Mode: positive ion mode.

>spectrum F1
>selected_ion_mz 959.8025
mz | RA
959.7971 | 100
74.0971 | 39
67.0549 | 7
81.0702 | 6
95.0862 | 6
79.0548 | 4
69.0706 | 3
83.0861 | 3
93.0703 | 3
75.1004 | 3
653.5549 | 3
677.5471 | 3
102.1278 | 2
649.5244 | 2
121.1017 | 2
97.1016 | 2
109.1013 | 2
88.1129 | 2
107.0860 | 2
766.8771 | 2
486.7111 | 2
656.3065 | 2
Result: Fragments with one fitting formula: 121.1017 C9H13+, 102.1278 C6H16N+, 97.1016 C7H13+, 95.0862 C7H11+, 93.0703 C7H9+, 83.0861 C6H11+, 81.0702 C6H9+, 79.0548 C6H7+, 74.0971 C4H12N+, 69.0706 C5H9+, 67.0549 C5H7+. No formula scored well. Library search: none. The spectrum may be mixed. RT = 16.4 min CE 40.

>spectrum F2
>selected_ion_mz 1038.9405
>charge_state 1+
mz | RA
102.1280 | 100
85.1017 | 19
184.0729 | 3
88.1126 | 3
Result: Fragments with one fitting formula: 102.1280 C6H16N+, 85.1017 C6H13+. No formula scored well. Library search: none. RT = 16.4 min CE 40.

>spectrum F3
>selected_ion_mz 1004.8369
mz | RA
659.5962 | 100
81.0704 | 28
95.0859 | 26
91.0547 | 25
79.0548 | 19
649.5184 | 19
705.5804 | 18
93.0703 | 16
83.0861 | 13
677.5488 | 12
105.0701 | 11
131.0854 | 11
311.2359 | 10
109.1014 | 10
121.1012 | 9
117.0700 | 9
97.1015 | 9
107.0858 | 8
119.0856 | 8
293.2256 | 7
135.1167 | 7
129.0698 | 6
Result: Fragments with one fitting formula: 135.1167 C10H15+, 131.0854 C10H11+, 129.0698 C10H9+, 121.1012 C9H13+, 119.0856 C9H11+, 117.0700 C9H9+, 109.1014 C8H13+, 107.0858 C8H11+, 105.0701 C8H9+, 97.1015 C7H13+, 95.0859 C7H11+, 93.0703 C7H9+, 91.0547 C7H7+, 83.0861 C6H11+, 81.0704 C6H9+, 79.0548 C6H7+. Possible markers: 91.0547 (benzyl or tropylium). No formula scored well. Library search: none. The spectrum may be mixed. RT = 16.4 min CE 40.

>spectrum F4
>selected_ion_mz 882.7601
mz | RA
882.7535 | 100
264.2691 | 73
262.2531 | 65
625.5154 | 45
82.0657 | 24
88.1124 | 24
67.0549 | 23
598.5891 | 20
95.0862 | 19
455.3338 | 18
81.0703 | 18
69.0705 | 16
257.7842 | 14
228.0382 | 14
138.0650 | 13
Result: Best ion formula, uncertain: C55H102NaO6+. What was isolated is the M+1 isotope of that ion. RT = 16.4 min CE 40.

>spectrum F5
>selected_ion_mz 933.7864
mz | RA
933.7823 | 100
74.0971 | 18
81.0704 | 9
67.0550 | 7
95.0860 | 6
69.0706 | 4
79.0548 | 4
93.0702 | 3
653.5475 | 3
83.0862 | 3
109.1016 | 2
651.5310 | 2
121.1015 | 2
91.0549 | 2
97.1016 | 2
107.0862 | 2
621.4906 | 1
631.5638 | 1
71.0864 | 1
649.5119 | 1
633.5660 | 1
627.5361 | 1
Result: Fragments with one fitting formula: 121.1015 C9H13+, 109.1016 C8H13+, 107.0862 C8H11+, 97.1016 C7H13+, 95.0860 C7H11+, 93.0702 C7H9+, 91.0549 C7H7+, 83.0862 C6H11+, 81.0704 C6H9+, 79.0548 C6H7+, 74.0971 C4H12N+, 71.0864 C5H11+, 69.0706 C5H9+, 67.0550 C5H7+. No formula scored well. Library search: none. RT = 16.4 min CE 40.

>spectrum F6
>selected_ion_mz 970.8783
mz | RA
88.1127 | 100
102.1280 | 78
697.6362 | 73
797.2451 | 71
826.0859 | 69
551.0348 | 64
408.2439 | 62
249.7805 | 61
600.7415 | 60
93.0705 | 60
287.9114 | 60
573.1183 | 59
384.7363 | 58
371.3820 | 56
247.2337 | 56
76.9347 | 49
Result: Best ion formula, uncertain: C62H116NO6+. Much of the strong signal is not assigned to this ion. RT = 16.4 min CE 40.

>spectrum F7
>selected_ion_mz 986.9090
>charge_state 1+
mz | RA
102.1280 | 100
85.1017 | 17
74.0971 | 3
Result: Best ion formula, uncertain: C63H120NO6+. Estimated probability 0.88. RT = 16.4 min CE 40.
Fragment ions: 85.1017: C6H13+

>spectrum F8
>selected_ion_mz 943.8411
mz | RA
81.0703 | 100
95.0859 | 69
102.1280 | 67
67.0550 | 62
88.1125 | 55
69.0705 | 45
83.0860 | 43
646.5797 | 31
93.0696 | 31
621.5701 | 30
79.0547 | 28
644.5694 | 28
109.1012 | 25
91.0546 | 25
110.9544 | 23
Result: Fragments with one fitting formula: 109.1012 C8H13+, 102.1280 C6H16N+, 95.0859 C7H11+, 93.0696 C7H9+, 91.0546 C7H7+, 88.1125 C5H14N+, 83.0860 C6H11+, 81.0703 C6H9+, 79.0547 C6H7+, 69.0705 C5H9+, 67.0550 C5H7+. Possible markers: 91.0546 (benzyl or tropylium). No formula scored well. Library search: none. RT = 16.4 min CE 40.

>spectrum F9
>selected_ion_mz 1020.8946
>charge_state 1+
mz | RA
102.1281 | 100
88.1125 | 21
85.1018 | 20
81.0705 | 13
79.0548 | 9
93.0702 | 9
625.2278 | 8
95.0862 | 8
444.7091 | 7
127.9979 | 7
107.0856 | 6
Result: Best ion formula, uncertain: C64H119NNaO6+. Another ion of the same compound would help confirm this. Estimated probability 0.77. RT = 16.5 min CE 40.
Fragment ions: 127.9979: C4H2NO4+ | 107.0856: C8H11+ | 102.1281: C6H16N+ | 95.0862: C7H11+ | 93.0702: C7H9+ | 88.1125: C5H14N+ | 85.1018: C6H13+ | 81.0705: C6H9+ | 79.0548: C6H7+

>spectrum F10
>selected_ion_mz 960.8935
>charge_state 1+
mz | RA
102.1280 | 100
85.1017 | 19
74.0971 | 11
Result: Best ion formula, uncertain: C61H118NO6+. Estimated probability 0.59. RT = 16.4 min CE 40.
Fragment ions: 85.1017: C6H13+

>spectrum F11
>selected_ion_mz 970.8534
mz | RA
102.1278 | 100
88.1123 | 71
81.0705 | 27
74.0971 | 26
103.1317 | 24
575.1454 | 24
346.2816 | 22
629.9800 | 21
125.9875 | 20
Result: Fragments with one fitting formula: 102.1278 C6H16N+, 88.1123 C5H14N+, 81.0705 C6H9+, 74.0971 C4H12N+. No formula scored well. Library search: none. The spectrum may be mixed. RT = 16.4 min CE 40.

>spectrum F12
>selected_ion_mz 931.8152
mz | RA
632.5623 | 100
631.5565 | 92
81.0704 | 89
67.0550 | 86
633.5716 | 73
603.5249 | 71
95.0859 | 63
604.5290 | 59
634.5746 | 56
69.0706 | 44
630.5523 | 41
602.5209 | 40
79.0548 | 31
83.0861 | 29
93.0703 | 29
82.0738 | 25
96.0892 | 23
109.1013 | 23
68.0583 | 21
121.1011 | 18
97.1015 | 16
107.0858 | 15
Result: Fragments with one fitting formula: 121.1011 C9H13+, 109.1013 C8H13+, 107.0858 C8H11+, 97.1015 C7H13+, 95.0859 C7H11+, 93.0703 C7H9+, 83.0861 C6H11+, 81.0704 C6H9+, 79.0548 C6H7+, 69.0706 C5H9+, 67.0550 C5H7+. No formula scored well. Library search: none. The spectrum may be mixed. RT = 16.4 min CE 40.

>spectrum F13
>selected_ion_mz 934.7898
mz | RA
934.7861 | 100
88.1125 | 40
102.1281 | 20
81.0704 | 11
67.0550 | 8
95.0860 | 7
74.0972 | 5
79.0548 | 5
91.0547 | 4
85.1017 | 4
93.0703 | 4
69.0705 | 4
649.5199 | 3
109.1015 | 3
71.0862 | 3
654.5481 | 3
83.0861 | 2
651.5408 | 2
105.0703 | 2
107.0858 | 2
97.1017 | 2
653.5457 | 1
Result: Best ion formula, uncertain: C60H104NO6+. This scan alone may not settle the call. Estimated probability 0.78. RT = 16.4 min CE 40.
Fragment ions: 934.7861: precursor | 654.5481: C42H72NO4+ | 649.5199: C43H69O4+ | 109.1015: C8H13+ | 107.0858: C8H11+ | 105.0703: C8H9+ | 95.0860: C7H11+ | 93.0703: C7H9+ | 91.0547: C7H7+ | 85.1017: C6H13+ | 83.0861: C6H11+ | 81.0704: C6H9+ | 79.0548: C6H7+ | 71.0862: C5H11+ | 69.0705: C5H9+ | 67.0550: C5H7+

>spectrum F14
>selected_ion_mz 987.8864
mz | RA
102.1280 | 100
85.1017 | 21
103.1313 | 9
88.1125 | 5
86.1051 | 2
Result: Fragments with one fitting formula: 102.1280 C6H16N+, 85.1017 C6H13+. No formula scored well. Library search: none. The spectrum may be mixed. RT = 16.4 min CE 40.

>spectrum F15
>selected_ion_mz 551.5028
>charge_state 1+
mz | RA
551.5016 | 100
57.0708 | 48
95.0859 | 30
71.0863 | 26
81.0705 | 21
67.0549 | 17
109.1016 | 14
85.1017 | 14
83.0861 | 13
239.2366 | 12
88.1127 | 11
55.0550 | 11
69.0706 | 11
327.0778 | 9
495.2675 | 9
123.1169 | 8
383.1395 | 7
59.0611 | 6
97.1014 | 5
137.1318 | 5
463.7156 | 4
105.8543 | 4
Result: Best ion formula, uncertain: C35H67O4+. RT = 16.4 min CE 40.
Fragment ions: 551.5016: precursor | 239.2366: C16H31O+ | 123.1169: C9H15+ | 109.1016: C8H13+ | 97.1014: C7H13+ | 95.0859: C7H11+ | 85.1017: C6H13+ | 83.0861: C6H11+ | 81.0705: C6H9+ | 71.0863: C5H11+ | 69.0706: C5H9+ | 67.0549: C5H7+ | 57.0708: C4H9+ | 55.0550: C4H7+

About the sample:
Organism: Mus musculus
MS platform: Thermo Q Exactive Plus Orbitrap
Material: heart
Time: 3 days post-surgery
Genotype: Fgf21 floxed control (wild type)
Treatment: transverse aortic constriction
Method: positive ion mode, reversed phase C18
Run details: timepoint: 3 Days
Dataset: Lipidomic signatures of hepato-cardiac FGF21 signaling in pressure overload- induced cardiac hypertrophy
